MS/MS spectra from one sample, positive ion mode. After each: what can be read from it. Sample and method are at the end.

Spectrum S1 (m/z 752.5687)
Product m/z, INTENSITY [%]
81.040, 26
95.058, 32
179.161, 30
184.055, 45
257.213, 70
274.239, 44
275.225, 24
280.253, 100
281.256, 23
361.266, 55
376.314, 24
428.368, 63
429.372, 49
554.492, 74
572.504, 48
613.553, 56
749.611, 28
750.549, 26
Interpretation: Tentative composition C43H78NO9+. Elutes at 564 s.

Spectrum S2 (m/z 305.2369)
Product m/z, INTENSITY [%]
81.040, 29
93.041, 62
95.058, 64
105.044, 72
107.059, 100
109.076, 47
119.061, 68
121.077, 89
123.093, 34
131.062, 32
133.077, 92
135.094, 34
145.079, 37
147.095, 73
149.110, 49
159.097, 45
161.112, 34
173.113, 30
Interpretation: Fragments with one fitting formula: 105.044 C6H5N2+. No confident formula. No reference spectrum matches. Elutes at 577 s.

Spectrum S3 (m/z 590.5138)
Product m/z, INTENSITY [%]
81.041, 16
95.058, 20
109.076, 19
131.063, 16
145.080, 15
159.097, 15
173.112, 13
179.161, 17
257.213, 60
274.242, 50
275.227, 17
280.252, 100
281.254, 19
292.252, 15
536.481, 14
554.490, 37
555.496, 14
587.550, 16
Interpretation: Precursor loses 2 H2O to 554.490, 3 H2O to 536.481. Fragments with one fitting formula: 109.076 C6H9N2+. No confident formula. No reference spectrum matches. Elutes at 603 s.

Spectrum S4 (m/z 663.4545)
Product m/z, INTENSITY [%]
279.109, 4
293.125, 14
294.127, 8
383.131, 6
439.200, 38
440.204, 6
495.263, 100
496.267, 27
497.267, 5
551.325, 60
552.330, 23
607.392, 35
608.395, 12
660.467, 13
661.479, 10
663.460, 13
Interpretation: The ion is C42H64O4P+. A better scan would help confirm this. Elutes at 663 s.

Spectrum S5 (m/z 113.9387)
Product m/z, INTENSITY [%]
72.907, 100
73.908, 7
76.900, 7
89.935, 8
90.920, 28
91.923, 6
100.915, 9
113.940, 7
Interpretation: Reads as inorganic or metal-containing ion. A better scan would help confirm this. Elutes at 751 s.

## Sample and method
Organism: Sarcophyton glaucum
MS platform: maXis
Study design: Extracts of soft corals collected around an island in Indonesia were profiled by LC-MS/MS for molecular networking of diterpenoids such as cembranes. Samples are individual coral colonies plus reference samples, with no experimental intervention.
Extract: dichloromethane-methanol (1:1)
Setting: marine, 5-30 m depth
Method: C18 reverse phase, ESI positive, maXis
Material: soft coral, dried
Title: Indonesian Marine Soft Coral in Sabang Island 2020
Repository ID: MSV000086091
